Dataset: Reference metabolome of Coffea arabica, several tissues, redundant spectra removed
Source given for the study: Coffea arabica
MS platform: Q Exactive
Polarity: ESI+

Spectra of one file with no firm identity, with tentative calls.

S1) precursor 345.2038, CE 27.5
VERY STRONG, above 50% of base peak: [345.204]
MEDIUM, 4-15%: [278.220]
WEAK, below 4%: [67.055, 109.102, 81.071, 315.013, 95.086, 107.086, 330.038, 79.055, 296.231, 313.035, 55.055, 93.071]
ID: Tentative composition C19H30NaO4+. Confidence 0.86.
Possible structures for C19H30O4 [M+Na]+ (probability): Rapanone, CCCCCCCCCCCCCC1=C(O)C(=O)C=C(O)C1=O: 26%; none of these: 74%
Annotated peaks: 55.055 C4H7+; 67.055 C5H7+; 79.055 C6H7+; 81.071 C6H9+; 93.071 C7H9+; 95.086 C7H11+; 107.086 C8H11+; 109.102 C8H13+; 345.204 C19H30NaO4+ (precursor)

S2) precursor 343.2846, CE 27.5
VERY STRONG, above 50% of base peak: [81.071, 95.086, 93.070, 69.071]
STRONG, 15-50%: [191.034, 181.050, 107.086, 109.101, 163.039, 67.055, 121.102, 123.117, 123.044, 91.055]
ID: Likely formula C20H38O4 ([M+H]+, ion C20H39O4+). Confidence 0.73.
Annotated peaks: 67.055 C5H7+; 69.071 C5H9+; 81.071 C6H9+; 91.055 C7H7+; 93.070 C7H9+; 95.086 C7H11+; 107.086 C8H11+; 109.101 C8H13+; 121.102 C9H13+; 123.044 C7H7O2+; 123.117 C9H15+

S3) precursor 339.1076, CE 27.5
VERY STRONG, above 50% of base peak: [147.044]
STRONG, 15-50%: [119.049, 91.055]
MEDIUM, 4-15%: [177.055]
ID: [M+H]+ of C16H18O8; a weak lead is 4-P-Coumaroylquinic acid, O=C(C=Cc1ccc(O)cc1)OC1C(O)CC(O)(C(=O)O)CC1O or something close to it. Confidence 0.56.
Possible structures for C16H18O8 [M+H]+ (probability): O=C(C=Cc1ccc(O)cc1)OC1CC(O)(C(=O)O)CC(O)C1O: 30%; 4-P-Coumaroylquinic acid, O=C(C=Cc1ccc(O)cc1)OC1C(O)CC(O)(C(=O)O)CC1O: 12%; none of these: 58%
Annotated peaks: 91.055 C7H7+; 119.049 C8H7O+; 147.044 C9H7O2+; 177.055 C10H9O3+
